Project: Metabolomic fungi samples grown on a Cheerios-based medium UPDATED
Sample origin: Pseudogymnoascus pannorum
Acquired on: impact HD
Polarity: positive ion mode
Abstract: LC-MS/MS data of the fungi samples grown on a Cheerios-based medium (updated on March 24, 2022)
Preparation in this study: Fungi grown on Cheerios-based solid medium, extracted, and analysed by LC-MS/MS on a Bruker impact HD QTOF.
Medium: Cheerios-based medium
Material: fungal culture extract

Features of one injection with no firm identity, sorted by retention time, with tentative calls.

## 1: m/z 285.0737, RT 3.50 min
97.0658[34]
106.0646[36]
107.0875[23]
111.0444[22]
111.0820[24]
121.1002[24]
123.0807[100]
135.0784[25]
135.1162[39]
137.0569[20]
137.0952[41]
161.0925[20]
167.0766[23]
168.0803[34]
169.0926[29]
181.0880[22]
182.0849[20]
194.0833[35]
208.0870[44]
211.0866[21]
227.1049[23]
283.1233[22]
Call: Tentative composition C14H14NaO5+. Some main peaks are unassigned, so the spectrum may be mixed.

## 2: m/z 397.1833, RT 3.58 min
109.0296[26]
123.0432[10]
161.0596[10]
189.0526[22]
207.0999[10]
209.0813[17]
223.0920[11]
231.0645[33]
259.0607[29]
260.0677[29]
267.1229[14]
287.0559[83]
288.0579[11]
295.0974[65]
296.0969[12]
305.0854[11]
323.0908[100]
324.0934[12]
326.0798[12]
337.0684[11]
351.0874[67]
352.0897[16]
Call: Tentative composition C18H30NaO8+. The call may need more than this one scan. Some main peaks are unassigned, so the spectrum may be mixed.

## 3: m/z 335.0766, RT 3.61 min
230.0572[21] C13H10O4+•
242.0569[8]
258.0528[80] C14H10O5+•
259.0563[12]
273.0763[100] C15H13O5+ loss of CH2O3
274.0802[16]
Call: Tentatively COc1cc(O)cc(C(=O)O)c1Oc1cc(C)cc(O)c1C(=O)O or a related isomer (C16H14O8, [M+H]+). Likely class: Benzene and substituted derivatives. Confidence 0.51.
Chance of each structure for C16H14O8 [M+H]+: COc1cc(O)cc(C(=O)O)c1Oc1cc(C)cc(O)c1C(=O)O, p=24% | Barceloneic acid B, COc1cc(O)c(Oc2cc(C)cc(O)c2C(=O)O)c(C(=O)O)c1, p=10% | none of these, p=66%

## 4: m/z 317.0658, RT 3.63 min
123.0803[5]
149.0605[6] C9H9O2+
202.0630[8]
213.0540[17] C13H9O3+
230.0578[28] C13H10O4+•
241.0505[5]
242.0598[8]
243.0636[5]
245.0442[5] C13H9O5+ loss of C3H4O2
258.0530[65] C14H10O5+•
259.0569[15]
269.0455[8]
273.0761[35] C15H13O5+ loss of CO2
297.0397[100]
298.0424[19]
Call: Composition C16H13O7+; not identified further. Confidence 0.99.

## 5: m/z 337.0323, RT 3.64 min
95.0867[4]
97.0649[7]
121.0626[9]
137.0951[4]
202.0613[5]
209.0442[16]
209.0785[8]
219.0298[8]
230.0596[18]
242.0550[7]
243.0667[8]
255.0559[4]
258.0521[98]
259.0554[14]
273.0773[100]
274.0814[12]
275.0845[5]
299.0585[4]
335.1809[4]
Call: Composition C16H10NaO7+; not identified further. This ion alone may not settle the call.

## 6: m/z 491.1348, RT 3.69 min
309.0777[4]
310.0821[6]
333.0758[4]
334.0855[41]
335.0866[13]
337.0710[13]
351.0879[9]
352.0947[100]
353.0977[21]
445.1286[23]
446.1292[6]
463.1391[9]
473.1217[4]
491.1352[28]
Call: Mass differences fit CH2O2 to 445.1286. No confident formula. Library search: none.

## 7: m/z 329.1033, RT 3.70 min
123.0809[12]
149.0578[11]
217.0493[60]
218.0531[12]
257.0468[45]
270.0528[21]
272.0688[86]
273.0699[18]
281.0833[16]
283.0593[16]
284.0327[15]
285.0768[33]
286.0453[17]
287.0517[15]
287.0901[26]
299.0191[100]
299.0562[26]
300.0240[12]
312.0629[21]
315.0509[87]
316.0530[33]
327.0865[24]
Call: Tentative composition C18H17O6+. This scan alone may not settle the call.

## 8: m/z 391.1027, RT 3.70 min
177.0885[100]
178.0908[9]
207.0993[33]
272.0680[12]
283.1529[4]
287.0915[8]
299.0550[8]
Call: Composition C19H19O9+; not identified further. This scan alone may not settle the call. Some main peaks are unassigned, so the spectrum may be mixed.

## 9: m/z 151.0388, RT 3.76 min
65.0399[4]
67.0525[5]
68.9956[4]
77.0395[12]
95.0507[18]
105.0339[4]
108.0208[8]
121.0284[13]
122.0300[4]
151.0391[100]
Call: Tentative composition C8H7O3+. May be an in-source fragment.

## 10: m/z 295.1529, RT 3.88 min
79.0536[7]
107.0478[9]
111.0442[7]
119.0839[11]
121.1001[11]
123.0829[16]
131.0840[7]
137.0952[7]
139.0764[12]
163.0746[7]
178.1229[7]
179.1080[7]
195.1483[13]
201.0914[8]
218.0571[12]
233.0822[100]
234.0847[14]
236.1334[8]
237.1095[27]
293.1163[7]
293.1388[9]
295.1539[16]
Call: Fragments with one fitting formula: 111.0442 C6H7O2+, 79.0536 C6H7+. No confident formula. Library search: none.

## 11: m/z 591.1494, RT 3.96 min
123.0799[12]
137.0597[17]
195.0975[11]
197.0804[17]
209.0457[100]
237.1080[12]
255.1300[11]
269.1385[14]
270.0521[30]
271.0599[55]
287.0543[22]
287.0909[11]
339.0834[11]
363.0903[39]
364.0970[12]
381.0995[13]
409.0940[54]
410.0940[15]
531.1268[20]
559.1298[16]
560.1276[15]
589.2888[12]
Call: Mass differences fit C2H4O2 to 531.1268. No confident formula. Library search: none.

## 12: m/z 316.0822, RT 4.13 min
97.0643[6] C6H9O+
105.0697[5] C8H9+
119.0839[4]
121.0651[4] C8H9O+
123.0816[4]
149.0600[12] C9H9O2+
157.0171[4]
159.1145[4]
166.0633[11] C9H10O3+•
174.0552[11] C10H8NO2+
178.0492[5] C9H8NO3+
181.0864[15]
195.0292[4] C9H7O5+
200.0693[10]
228.0651[13] C13H10NO3+ loss of C3H4O3
284.0553[100] C15H10NO5+ loss of CH4O
285.0534[12]
Call: Tentative composition C16H14NO6+. Confidence 0.72.

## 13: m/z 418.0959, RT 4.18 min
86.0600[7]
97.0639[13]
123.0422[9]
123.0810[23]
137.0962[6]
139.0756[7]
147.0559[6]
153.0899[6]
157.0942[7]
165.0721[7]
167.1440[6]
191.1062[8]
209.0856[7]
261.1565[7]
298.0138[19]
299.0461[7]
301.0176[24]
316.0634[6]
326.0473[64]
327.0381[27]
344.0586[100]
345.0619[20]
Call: Fragments with one fitting formula: 139.0756 C8H11O2+, 137.0962 C9H13O+, 123.0810 C8H11O+, 86.0600 C4H8NO+. No confident formula. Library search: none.

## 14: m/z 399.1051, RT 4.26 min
294.0500[33] C15H11NaO5+•
295.0528[8]
325.0691[100] C16H14NaO6+ loss of C3H6O2
326.0729[21]
353.0657[7]
399.1048[89] C19H20NaO8+ precursor
Call: Tentative composition C19H20NaO8+. This scan alone may not settle the call. Confidence 0.87.

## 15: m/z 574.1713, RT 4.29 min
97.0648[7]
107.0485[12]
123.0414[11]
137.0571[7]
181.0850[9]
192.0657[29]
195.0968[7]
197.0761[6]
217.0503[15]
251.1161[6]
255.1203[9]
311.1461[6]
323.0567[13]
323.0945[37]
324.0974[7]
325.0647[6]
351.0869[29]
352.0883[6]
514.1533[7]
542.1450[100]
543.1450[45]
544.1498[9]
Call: Mass differences fit CH4O to 542.1450. Fragments with one fitting formula: 97.0648 C6H9O+. No confident formula. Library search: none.
